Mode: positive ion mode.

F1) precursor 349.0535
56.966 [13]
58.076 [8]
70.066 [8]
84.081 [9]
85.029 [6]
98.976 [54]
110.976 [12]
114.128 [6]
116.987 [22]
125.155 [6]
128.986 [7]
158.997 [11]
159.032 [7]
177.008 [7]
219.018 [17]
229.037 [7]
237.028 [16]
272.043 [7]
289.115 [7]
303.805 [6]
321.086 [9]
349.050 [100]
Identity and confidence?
Small ions: 114.128 C7H16N+, 85.029 C4H5O2+, 84.081 C5H10N+. Often a marker: 84.081 (lysine or pipecolate immonium); isomers are possible. Collision energy 27.5.

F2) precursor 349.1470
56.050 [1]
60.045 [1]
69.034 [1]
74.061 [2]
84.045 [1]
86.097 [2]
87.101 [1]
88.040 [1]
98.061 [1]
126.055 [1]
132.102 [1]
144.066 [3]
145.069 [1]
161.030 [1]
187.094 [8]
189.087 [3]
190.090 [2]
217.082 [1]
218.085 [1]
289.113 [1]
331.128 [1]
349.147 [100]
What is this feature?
Neutral losses: C6H10O5 to 187.094. Small ions: 144.066 C6H10NO3+, 126.055 C6H8NO2+, 88.040 C3H6NO2+, 86.097 C5H12N+, 84.045 C4H6NO+. Often a marker: 86.097 (leucine or isoleucine immonium), 84.045 (glutamate or glutamine fragment); isomers are possible. Collision energy 27.5.

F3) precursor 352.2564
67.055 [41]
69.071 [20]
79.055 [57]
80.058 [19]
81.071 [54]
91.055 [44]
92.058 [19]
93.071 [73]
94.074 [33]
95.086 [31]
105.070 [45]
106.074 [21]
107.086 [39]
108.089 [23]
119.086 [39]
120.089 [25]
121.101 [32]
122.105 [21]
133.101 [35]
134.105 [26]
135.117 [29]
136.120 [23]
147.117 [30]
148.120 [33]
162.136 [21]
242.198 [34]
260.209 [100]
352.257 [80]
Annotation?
Small ions: 107.086 C8H11+, 105.070 C8H9+, 93.071 C7H9+, 91.055 C7H7+, 81.071 C6H9+. Often a marker: 91.055 (benzyl or tropylium); isomers are possible. Collision energy 27.5.

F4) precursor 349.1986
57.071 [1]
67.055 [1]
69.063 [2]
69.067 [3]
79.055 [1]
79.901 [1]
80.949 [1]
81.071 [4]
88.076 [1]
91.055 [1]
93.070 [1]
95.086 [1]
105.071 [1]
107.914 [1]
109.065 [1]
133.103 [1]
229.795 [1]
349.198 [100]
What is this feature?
Best ion formula, uncertain: C18H30NaO5+. The call may need more than this one scan. (p = 0.58). Collision energy 27.5.

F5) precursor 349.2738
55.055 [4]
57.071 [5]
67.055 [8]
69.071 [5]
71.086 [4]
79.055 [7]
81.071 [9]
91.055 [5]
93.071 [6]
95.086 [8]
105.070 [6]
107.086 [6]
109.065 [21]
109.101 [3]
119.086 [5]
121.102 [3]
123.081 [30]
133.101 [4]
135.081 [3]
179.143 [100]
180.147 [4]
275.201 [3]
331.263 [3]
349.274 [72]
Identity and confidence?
Tentatively 12,15-Epoxy-13,14-dimethyleicosa-10,12,14-trienoic acid, CCCCCc1oc(C=CCCCCCCCCC(=O)O)c(C)c1C or a related isomer (C22H36O3, [M+H]+). (p = 0.55). Collision energy 27.5.
Chance of each structure for C22H36O3 [M+H]+: 12,15-Epoxy-13,14-dimethyleicosa-10,12,14-trienoic acid, CCCCCc1oc(C=CCCCCCCCCC(=O)O)c(C)c1C, p=55% | not listed, p=45%

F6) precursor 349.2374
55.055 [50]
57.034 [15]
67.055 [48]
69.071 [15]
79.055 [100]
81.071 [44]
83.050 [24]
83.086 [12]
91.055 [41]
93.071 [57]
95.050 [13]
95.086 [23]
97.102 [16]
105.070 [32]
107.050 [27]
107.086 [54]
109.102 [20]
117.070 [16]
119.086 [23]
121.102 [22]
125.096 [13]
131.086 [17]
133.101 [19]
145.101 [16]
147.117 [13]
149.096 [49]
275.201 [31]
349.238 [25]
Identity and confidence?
A weak lead: MG 18:4;O, C21H34O5, [M+H-H2O]+. (p = 0.57). Collision energy 27.5.

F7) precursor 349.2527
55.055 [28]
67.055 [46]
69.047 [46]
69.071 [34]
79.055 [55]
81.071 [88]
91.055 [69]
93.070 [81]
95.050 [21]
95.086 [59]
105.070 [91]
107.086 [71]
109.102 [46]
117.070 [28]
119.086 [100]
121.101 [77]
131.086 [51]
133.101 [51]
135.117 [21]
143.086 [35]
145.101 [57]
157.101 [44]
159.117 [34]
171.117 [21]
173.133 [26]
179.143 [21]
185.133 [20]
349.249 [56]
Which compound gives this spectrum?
Small ions: 121.101 C9H13+, 119.086 C9H11+, 107.086 C8H11+, 105.070 C8H9+, 93.070 C7H9+. Collision energy 27.5.

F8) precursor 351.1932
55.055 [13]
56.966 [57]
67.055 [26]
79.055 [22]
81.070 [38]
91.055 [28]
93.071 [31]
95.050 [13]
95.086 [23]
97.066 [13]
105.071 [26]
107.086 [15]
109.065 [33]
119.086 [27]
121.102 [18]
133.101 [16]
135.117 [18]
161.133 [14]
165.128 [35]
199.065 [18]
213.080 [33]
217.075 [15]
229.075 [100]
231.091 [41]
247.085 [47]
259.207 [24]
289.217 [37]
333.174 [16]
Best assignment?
Small ions: 165.128 C11H17O+, 109.065 C7H9O+, 93.071 C7H9+, 91.055 C7H7+, 81.070 C6H9+. Often a marker: 91.055 (benzyl or tropylium); isomers are possible. Collision energy 27.5.

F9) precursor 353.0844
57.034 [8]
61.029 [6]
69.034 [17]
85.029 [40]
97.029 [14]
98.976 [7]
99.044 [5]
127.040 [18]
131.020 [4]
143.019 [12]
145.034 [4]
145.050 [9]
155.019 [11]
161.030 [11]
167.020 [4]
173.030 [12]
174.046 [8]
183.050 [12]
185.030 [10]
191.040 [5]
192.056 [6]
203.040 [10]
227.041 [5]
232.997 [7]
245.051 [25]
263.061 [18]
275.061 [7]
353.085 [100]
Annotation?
Candidate ion formulas, none certain: C9H22O12P+ (score 0.39, explains 70%). Small ions: 127.040 C6H7O3+, 99.044 C5H7O2+, 97.029 C5H5O2+, 85.029 C4H5O2+. Collision energy 27.5.

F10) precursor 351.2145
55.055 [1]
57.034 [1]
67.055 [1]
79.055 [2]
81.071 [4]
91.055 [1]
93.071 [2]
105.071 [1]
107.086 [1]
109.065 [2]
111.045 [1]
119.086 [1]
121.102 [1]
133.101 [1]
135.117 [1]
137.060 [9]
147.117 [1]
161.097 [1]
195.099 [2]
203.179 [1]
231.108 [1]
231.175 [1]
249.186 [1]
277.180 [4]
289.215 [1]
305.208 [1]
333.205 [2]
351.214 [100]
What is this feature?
Best ion formula, uncertain: C18H32NaO5+. The call may need more than this one scan. (p = 0.62). Collision energy 27.5.

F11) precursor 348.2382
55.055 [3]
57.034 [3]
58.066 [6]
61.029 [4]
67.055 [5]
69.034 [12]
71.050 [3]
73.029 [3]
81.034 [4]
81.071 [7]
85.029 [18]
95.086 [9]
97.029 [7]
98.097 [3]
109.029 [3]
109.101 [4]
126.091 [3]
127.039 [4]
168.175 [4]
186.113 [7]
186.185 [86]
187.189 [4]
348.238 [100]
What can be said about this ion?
Ion C17H34NO6+, likely [M+H]+ of C17H33NO6; structure open. (p = 0.80). Collision energy 27.5.

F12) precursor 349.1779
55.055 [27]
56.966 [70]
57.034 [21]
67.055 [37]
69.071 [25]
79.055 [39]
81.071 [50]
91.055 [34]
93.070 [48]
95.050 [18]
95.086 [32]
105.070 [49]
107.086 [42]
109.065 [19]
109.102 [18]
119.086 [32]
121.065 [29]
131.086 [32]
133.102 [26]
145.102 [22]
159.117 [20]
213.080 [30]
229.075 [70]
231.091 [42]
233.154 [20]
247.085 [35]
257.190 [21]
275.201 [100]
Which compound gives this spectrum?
Small ions: 119.086 C9H11+, 107.086 C8H11+, 105.070 C8H9+, 93.070 C7H9+, 91.055 C7H7+. Often a marker: 91.055 (benzyl or tropylium); isomers are possible. Collision energy 27.5.

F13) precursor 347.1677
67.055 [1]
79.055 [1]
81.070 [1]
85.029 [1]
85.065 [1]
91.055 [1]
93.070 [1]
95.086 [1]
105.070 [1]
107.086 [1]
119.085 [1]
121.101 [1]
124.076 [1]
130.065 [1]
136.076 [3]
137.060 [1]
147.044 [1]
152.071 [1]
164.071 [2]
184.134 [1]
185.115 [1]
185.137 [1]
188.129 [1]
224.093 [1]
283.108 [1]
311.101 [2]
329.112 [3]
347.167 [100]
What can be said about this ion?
Neutral losses: C6H10O5 to 185.115. Small ions: 136.076 C8H10NO+, 124.076 C7H10NO+, 105.070 C8H9+, 85.065 C5H9O+, 81.070 C6H9+. Often a marker: 136.076 (tyrosine immonium); isomers are possible. Collision energy 27.5.

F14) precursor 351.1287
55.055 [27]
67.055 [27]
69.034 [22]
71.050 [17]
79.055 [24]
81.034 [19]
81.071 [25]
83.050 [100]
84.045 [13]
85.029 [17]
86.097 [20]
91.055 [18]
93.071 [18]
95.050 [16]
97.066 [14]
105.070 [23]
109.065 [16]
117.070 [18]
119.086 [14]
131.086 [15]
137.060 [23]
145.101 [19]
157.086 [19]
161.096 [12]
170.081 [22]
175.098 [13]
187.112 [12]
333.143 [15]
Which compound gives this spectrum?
Neutral losses: C6H8O6 to 175.098. Small ions: 170.081 C8H12NO3+, 137.060 C8H9O2+, 105.070 C8H9+, 86.097 C5H12N+, 83.050 C5H7O+. Often a marker: 86.097 (leucine or isoleucine immonium); isomers are possible. Collision energy 27.5.

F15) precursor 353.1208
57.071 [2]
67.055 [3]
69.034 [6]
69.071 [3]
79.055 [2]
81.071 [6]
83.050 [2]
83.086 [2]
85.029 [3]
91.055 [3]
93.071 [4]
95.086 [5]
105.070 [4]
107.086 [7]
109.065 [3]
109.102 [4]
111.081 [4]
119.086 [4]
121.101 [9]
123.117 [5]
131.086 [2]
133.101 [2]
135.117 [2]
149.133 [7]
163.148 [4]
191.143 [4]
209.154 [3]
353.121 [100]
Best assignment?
Small ions: 149.133 C11H17+, 121.101 C9H13+, 107.086 C8H11+, 95.086 C7H11+, 81.071 C6H9+. Collision energy 27.5.

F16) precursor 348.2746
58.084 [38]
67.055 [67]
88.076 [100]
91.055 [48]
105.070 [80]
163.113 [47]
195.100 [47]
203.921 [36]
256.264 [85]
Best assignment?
Best ion formula, uncertain: C18H38NO5+. (p = 0.86). Collision energy 27.5.

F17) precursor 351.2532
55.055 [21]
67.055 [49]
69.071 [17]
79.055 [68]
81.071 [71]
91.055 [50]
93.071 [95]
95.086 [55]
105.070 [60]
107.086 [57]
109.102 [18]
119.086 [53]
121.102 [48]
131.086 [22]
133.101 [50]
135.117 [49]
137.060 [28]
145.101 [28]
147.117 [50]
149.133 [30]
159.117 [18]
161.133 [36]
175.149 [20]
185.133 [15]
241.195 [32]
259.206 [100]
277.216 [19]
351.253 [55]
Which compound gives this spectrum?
Ion C21H35O4+, likely [M+H]+ of C21H34O4; structure open. (p = 0.93). Collision energy 27.5.

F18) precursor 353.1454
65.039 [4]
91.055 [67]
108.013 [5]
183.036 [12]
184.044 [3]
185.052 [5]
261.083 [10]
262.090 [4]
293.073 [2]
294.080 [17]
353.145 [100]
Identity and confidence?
C25H22P, seen as [M]+; assigned to Benzyltriphenylphosphonium, c1ccc(C[P+](c2ccccc2)(c2ccccc2)c2ccccc2)cc1. Collision energy 27.5.

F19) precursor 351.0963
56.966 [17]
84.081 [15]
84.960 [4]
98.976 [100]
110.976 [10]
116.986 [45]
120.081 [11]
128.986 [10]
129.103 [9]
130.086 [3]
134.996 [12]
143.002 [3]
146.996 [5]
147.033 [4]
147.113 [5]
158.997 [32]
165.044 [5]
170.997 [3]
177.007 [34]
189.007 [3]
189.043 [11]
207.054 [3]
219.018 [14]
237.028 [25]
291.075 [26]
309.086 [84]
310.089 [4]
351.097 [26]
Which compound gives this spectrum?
Reads as calcium adduct ion (CaC12H23O9+). (p = 0.72). Collision energy 27.5.

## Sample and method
Species named by the depositors: Platycodon grandiflorus
Acquired on: Q Exactive
Study: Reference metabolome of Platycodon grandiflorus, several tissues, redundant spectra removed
